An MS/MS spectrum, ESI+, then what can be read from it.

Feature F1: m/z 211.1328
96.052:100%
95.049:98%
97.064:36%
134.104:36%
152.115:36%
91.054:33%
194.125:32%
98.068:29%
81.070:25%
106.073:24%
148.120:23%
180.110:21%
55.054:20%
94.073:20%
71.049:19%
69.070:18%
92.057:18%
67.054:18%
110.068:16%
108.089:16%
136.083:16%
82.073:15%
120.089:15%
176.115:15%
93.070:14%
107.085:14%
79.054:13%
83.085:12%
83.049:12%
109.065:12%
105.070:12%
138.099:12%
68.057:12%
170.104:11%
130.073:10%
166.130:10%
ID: C12H19O3+; most likely C12H18O3 as [M+H]+. No structure assigned. Much of the strong signal is not assigned to this ion. Retention time: 7.5 min.

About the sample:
MS platform: Orbitrap Fusion Lumos
Method: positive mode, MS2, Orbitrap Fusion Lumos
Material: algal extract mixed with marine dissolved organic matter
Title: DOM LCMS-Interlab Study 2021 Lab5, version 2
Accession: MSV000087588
